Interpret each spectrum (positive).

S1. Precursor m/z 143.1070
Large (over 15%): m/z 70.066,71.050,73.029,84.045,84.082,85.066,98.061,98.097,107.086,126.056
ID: Mass differences fit 2 H2O to 107.086. Small ions: 98.097 C6H12N+, 98.061 C5H8NO+, 85.066 C5H9O+, 84.082 C5H10N+, 84.045 C4H6NO+, 73.029 C3H5O2+, 71.050 C4H7O+, 70.066 C4H8N+. No confident formula. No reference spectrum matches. Retention 4.5 min.

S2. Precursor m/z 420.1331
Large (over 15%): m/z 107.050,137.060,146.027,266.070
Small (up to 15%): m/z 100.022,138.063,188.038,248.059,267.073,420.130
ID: Ion C17H26NO9S+, likely [M+H]+ of C17H25NO9S; structure open. Retention 4.5 min.
Peak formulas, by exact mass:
420.130 precursor
266.070 C9H16NO6S+
248.059 C9H14NO5S+
188.038 C7H10NO3S+
146.027 C5H8NO2S+
137.060 C8H9O2+
107.050 C7H7O+
100.022 C4H6NS+

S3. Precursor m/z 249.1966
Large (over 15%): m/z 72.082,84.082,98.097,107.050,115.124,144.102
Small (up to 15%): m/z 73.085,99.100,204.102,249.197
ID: Ion C15H25N2O+, likely [M+H]+ of C15H24N2O; structure open. Retention 4.5 min.
Peak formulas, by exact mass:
249.197 precursor
115.124 C6H15N2+
107.050 C7H7O+
98.097 C6H12N+
84.082 C5H10N+
72.082 C4H10N+

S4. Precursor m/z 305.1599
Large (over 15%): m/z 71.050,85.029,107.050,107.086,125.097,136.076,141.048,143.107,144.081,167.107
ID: Best ion formula, uncertain: C14H25O7+. Retention 4.5 min.
Peak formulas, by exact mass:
167.107 C10H15O2+
143.107 C8H15O2+
125.097 C8H13O+
107.086 C8H11+
107.050 C7H7O+
85.029 C4H5O2+
71.050 C4H7O+

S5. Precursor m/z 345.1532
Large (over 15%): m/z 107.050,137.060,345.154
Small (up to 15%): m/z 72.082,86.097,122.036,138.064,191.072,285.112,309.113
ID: Ion C14H26NaO8+, likely [M+Na]+ of C14H26O8; structure open. Retention 4.5 min.
Peak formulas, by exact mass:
345.154 precursor
137.060 C8H9O2+
107.050 C7H7O+

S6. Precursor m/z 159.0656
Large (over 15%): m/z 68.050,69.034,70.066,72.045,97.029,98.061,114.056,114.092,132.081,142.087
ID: Small ions: 114.056 C5H8NO2+, 98.061 C5H8NO+, 97.029 C5H5O2+. No confident formula. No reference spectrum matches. Retention 4.5 min.

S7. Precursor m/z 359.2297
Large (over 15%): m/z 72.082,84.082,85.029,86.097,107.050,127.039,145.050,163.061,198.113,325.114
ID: Ion C16H31N4O5+, likely [M+H]+ of C16H30N4O5; structure open. This scan alone may not settle the call. Retention 4.5 min.
Peak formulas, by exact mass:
198.113 C10H16NO3+
163.061 C6H11O5+
145.050 C6H9O4+
127.039 C6H7O3+
107.050 C7H7O+
86.097 C5H12N+
85.029 C4H5O2+
84.082 C5H10N+
72.082 C4H10N+

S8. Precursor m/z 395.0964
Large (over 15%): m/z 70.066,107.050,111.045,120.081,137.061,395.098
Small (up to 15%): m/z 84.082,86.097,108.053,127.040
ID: Best ion formula, uncertain: C17H16N4NaO6+. This ion alone may not settle the call. Retention 4.5 min.
Peak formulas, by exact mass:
395.098 precursor
137.061 C8H9O2+
127.040 C6H7O3+
120.081 C8H10N+
111.045 C6H7O2+
107.050 C7H7O+
84.082 C5H10N+
70.066 C4H8N+

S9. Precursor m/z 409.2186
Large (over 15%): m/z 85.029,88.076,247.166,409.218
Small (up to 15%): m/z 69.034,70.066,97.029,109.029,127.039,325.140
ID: Mass differences fit C6H10O5 to 247.166. Small ions: 127.039 C6H7O3+, 109.029 C6H5O2+, 97.029 C5H5O2+, 88.076 C4H10NO+, 85.029 C4H5O2+, 69.034 C4H5O+. No confident formula. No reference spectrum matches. Retention 4.5 min.

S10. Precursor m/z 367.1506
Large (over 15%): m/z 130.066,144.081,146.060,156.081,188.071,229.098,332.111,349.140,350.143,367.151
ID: [M+H]+ of C17H22N2O7; best candidate, uncertain: 1-beta-D-Glucopyranosyl-L-tryptophan, NC(Cc1cn(C2OC(CO)C(O)C(O)C2O)c2ccccc12)C(=O)O. Class: Nucleoside and nucleotide analogues. Retention 4.5 min.
Ranked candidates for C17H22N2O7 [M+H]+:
1-beta-D-Glucopyranosyl-L-tryptophan, NC(Cc1cn(C2OC(CO)C(O)C(O)C2O)c2ccccc12)C(=O)O, p=57%
Tryptophan 2-C-mannoside, NC(Cc1c(C2OC(CO)C(O)C(O)C2O)[nH]c2ccccc12)C(=O)O, p=9%
none of these, p=34%
Peak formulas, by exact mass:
367.151 precursor
349.140 C17H21N2O6+ (loss of H2O)
229.098 C13H13N2O2+
188.071 C11H10NO2+
156.081 C11H10N+
146.060 C9H8NO+
144.081 C10H10N+
130.066 C9H8N+

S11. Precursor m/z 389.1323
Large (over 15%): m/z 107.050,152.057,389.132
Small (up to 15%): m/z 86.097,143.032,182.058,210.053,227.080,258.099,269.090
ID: Best ion formula, uncertain: C17H22N2NaO7+. This ion alone may not settle the call. Retention 4.5 min.
Peak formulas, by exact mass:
389.132 precursor
269.090 C12H15NO6+•
258.099 C11H16NO6+
227.080 C11H12N2NaO2+
210.053 C11H9NNaO2+
182.058 C10H9NNaO+
152.057 C4H10NO5+
143.032 C4H8NaO4+
107.050 C7H7O+
86.097 C5H12N+

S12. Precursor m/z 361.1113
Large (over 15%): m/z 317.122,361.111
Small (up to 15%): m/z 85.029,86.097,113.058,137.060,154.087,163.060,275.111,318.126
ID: Mass differences fit CO2 to 317.122. Small ions: 86.097 C5H12N+, 85.029 C4H5O2+. No confident formula. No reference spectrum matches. Retention 4.6 min.

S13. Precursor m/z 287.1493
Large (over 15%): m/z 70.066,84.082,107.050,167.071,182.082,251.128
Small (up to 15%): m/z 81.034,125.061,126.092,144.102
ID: Mass differences fit 2 H2O to 251.128. Small ions: 167.071 C9H11O3+, 144.102 C7H14NO2+, 126.092 C7H12NO+, 125.061 C7H9O2+, 107.050 C7H7O+, 84.082 C5H10N+. No confident formula. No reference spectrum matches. Retention 4.6 min.

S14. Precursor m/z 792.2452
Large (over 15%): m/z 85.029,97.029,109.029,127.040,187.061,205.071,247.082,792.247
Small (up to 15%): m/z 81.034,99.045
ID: Small ions: 127.040 C6H7O3+, 109.029 C6H5O2+, 99.045 C5H7O2+, 97.029 C5H5O2+, 85.029 C4H5O2+, 81.034 C5H5O+. No confident formula. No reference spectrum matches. Retention 4.6 min.

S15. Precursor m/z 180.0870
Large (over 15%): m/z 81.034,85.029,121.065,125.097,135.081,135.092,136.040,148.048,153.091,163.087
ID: Best ion formula, uncertain: C6H14NO5+. Retention 4.6 min.

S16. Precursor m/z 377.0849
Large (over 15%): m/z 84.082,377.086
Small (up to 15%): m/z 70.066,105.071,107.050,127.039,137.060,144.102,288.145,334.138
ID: Small ions: 137.060 C8H9O2+, 107.050 C7H7O+, 105.071 C8H9+, 84.082 C5H10N+. No confident formula. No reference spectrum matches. Retention 4.6 min.

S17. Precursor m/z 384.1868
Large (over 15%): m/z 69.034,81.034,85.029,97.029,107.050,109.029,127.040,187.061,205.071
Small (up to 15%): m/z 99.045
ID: Ion C15H30NO10+, likely [M+NH4]+ of C15H26O10; structure open. Retention 4.6 min.
Peak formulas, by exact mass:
205.071 C8H13O6+
187.061 C8H11O5+
127.040 C6H7O3+
109.029 C6H5O2+
107.050 C7H7O+
99.045 C5H7O2+
97.029 C5H5O2+
85.029 C4H5O2+
81.034 C5H5O+
69.034 C4H5O+

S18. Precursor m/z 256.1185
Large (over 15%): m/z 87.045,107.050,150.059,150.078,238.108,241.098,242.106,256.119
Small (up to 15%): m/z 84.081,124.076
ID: Mass differences fit H2O to 238.108, C5H8O4 to 124.076. Small ions: 150.078 C6H8N5+, 124.076 C7H10NO+, 107.050 C7H7O+, 87.045 C4H7O2+, 84.081 C5H10N+. No confident formula. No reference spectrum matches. Retention 4.6 min.

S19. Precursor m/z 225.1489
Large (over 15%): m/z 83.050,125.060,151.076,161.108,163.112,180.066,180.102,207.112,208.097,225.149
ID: Small ions: 163.112 C11H15O+, 125.060 C7H9O2+, 83.050 C5H7O+. No confident formula. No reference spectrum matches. Retention 4.6 min.

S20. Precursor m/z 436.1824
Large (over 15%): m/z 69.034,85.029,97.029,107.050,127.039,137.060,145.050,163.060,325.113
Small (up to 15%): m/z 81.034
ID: [M+NH4]+ of C18H26O11; a weak lead is OCC1OC(OC2C(CO)OC(Oc3ccccc3)C(O)C2O)C(O)C(O)C1O or something close to it. Class: Phenol ethers. Retention 4.6 min.
Ranked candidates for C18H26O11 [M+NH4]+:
OCC1OC(OC2C(Oc3ccccc3)OC(CO)C(O)C2O)C(O)C(O)C1O, p=23%
OCC1OC(OC2C(CO)OC(Oc3ccccc3)C(O)C2O)C(O)C(O)C1O, p=18%
none of these, p=59%
Peak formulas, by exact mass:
163.060 C6H11O5+
145.050 C6H9O4+
137.060 C8H9O2+
127.039 C6H7O3+
107.050 C7H7O+
97.029 C5H5O2+
85.029 C4H5O2+
81.034 C5H5O+
69.034 C4H5O+

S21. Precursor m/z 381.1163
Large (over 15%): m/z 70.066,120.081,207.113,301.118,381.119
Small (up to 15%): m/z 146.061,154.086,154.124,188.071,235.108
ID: Small ions: 154.124 C9H16NO+, 120.081 C8H10N+, 70.066 C4H8N+. No confident formula. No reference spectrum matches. Retention 4.6 min.

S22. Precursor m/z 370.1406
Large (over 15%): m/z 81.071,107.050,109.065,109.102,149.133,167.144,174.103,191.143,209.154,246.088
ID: Candidate ion formulas, none certain: C19H20N3O5+ (84% of fragment height). Top candidate: [M+H]+ of C19H19N3O5. Assuming C19H20N3O5+: assigned ions: 246.088 C12H12N3O3+, 174.103 C10H12N3+, 109.102 C8H13+, 109.065 C7H9O+, 107.050 C7H7O+, 81.071 C6H9+. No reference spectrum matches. Retention 4.6 min.

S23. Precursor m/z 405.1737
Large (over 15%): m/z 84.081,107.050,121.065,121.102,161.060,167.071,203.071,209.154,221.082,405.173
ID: Small ions: 121.102 C9H13+, 121.065 C8H9O+, 107.050 C7H7O+, 84.081 C5H10N+. No confident formula. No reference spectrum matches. Retention 4.7 min.

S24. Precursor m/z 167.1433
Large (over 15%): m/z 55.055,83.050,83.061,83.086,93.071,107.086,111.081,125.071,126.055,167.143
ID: Ion C11H19O+, likely [M+H]+ of C11H18O; structure open. Retention 4.7 min.
Peak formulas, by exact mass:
167.143 precursor
111.081 C7H11O+ (loss of C4H8)
107.086 C8H11+ (loss of C3H8O)
93.071 C7H9+ (loss of C4H10O)
83.086 C6H11+ (loss of C5H8O)
83.050 C5H7O+ (loss of C6H12)
55.055 C4H7+

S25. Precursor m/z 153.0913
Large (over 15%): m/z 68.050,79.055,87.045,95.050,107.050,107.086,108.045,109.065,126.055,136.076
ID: Mass differences fit CH2O2 to 107.086, C2H6O to 107.050. Small ions: 109.065 C7H9O+, 108.045 C6H6NO+, 107.086 C8H11+, 107.050 C7H7O+, 95.050 C6H7O+, 87.045 C4H7O2+, 79.055 C6H7+. No confident formula. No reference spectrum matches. Retention 4.7 min.

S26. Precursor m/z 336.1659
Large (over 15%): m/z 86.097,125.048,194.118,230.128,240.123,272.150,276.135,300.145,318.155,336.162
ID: Ion C14H26NO8+, likely [M+H]+ of C14H25NO8; structure open. Retention 4.7 min.

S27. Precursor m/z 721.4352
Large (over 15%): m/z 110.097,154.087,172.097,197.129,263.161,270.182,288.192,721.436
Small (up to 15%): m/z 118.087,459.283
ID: Small ions: 154.087 C8H12NO2+, 118.087 C5H12NO2+, 110.097 C7H12N+. No confident formula. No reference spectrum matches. Retention 4.7 min.

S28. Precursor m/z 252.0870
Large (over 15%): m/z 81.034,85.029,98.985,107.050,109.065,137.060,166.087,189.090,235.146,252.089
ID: Ion C12H14NO5+, likely [M+H]+ of C12H13NO5; structure open. Retention 4.7 min.
Peak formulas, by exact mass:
252.089 precursor
166.087 C9H12NO2+ (loss of C3H2O3)
137.060 C8H9O2+
109.065 C7H9O+
107.050 C7H7O+
85.029 C4H5O2+
81.034 C5H5O+

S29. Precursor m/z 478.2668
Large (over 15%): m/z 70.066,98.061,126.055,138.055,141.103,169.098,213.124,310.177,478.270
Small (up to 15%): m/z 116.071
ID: [M+H]+ of C23H35N5O6; a weak lead is CC(N)C(=O)N1CCCC1C(=O)N1CCCC1C(=O)N1CCCC1C(=O)N1CCCC1C(=O)O or something close to it. Retention 4.7 min.
Ranked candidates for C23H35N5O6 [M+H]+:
CC(N)C(=O)N1CCCC1C(=O)N1CCCC1C(=O)N1CCCC1C(=O)N1CCCC1C(=O)O, p=43%
none of these, p=57%
Peak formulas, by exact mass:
478.270 precursor
310.177 C15H24N3O4+
213.124 C10H17N2O3+
169.098 C8H13N2O2+
141.103 C7H13N2O+
138.055 C7H8NO2+
126.055 C6H8NO2+
116.071 C5H10NO2+
98.061 C5H8NO+
70.066 C4H8N+

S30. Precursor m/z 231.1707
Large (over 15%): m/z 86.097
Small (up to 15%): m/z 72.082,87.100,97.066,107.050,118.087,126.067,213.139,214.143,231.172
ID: [M+H]+ of C11H22N2O3; a weak lead is H-Ile-Val-OH, CCC(C)C(N)C(=O)NC(C(=O)O)C(C)C or something close to it. Class: Carboxylic acids and derivatives. Retention 4.7 min.
Ranked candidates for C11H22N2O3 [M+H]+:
H-Ile-Val-OH, CCC(C)C(N)C(=O)NC(C(=O)O)C(C)C, p=25%
Leucylvaline, CC(C)CC(N)C(=O)NC(C(=O)O)C(C)C, p=6%
none of these, p=69%
Peak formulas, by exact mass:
231.172 precursor
97.066 C6H9O+
86.097 C5H12N+
72.082 C4H10N+

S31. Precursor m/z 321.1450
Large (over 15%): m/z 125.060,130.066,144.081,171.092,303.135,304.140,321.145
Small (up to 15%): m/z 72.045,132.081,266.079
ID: Best ion formula, uncertain: C16H21N2O5+. This scan alone may not settle the call. Retention 4.7 min.
Peak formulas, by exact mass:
321.145 precursor
303.135 C16H19N2O4+ (loss of H2O)
171.092 C11H11N2+
144.081 C10H10N+
132.081 C9H10N+
130.066 C9H8N+
125.060 C7H9O2+
72.045 C3H6NO+

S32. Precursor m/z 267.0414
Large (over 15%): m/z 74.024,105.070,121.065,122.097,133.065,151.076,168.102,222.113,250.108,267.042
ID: Ion C9H12N2NaO4S+, likely [M+Na]+ of C9H12N2O4S; structure open. This ion alone may not settle the call. Retention 4.7 min.
Peak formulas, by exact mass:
267.042 precursor
133.065 C9H9O+
122.097 C8H12N+
121.065 C8H9O+
105.070 C8H9+
74.024 C2H4NO2+

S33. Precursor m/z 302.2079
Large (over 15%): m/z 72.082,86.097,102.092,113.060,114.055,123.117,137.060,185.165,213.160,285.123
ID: Best ion formula, uncertain: C14H28N3O4+. The call may need more than this one scan. Retention 4.7 min.
Peak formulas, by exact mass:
213.160 C11H21N2O2+ (loss of C3H7NO2)
185.165 C10H21N2O+
137.060 C8H9O2+
123.117 C9H15+
114.055 C5H8NO2+
113.060 C6H9O2+
102.092 C5H12NO+
86.097 C5H12N+
72.082 C4H10N+

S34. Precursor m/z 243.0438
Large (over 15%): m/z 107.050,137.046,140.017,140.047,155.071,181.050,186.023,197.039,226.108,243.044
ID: Mass differences fit CH2O2 to 197.039. Small ions: 155.071 C8H11O3+, 107.050 C7H7O+. No confident formula. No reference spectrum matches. Retention 4.7 min.

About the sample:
Organism or sample type: Cyrtopodium glutiniferum
Acquired on: Q Exactive Plus
Preparation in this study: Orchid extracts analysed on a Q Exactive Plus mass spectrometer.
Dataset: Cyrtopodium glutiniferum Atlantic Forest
